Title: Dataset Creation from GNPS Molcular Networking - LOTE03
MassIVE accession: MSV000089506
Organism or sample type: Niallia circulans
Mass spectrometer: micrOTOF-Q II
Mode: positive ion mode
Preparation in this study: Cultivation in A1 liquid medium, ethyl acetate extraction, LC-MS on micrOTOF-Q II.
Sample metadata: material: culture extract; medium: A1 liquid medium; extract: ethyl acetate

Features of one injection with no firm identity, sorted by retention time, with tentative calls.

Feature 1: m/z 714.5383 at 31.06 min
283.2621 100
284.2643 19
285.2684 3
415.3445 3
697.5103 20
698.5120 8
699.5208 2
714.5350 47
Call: Likely CCCCCCCCCCCCCCCC(=O)OCCOCCOCCOCCOCCOCCOCCOCCOCCOCCO or a close isomer (C36H72O12, [M+NH4]+).
Peak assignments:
  m/z 714.5350 C36H76NO12+ precursor
  m/z 697.5103 C36H73O12+ (NH3 lost)
  m/z 283.2621 C18H35O2+
Chance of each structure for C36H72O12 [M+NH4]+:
  CCCCCCCCCCCCCCCC(=O)OCCOCCOCCOCCOCCOCCOCCOCCOCCOCCO, p=0.71
  something else, p=0.29

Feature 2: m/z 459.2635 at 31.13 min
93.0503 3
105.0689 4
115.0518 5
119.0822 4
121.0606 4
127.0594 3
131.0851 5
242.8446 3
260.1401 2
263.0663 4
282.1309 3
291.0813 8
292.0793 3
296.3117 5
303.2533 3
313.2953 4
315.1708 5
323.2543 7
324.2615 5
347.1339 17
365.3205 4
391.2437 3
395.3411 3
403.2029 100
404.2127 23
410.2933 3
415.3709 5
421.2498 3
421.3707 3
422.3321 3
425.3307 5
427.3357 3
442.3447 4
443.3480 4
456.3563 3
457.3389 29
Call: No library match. No formula scored well. Precursor loses C4H8 to 403.2029. Low-mass fragments fit 131.0851 C10H11+.

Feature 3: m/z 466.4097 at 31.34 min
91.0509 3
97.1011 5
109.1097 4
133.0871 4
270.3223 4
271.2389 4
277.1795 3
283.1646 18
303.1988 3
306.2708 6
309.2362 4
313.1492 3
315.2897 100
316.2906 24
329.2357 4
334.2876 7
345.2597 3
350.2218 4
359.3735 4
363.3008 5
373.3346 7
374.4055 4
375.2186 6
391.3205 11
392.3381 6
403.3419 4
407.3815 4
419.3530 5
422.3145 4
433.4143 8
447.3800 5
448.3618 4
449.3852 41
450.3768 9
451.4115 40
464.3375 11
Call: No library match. No formula scored well. Precursor loses NH3 to 449.3852. Low-mass fragments fit 97.1011 C7H13+.
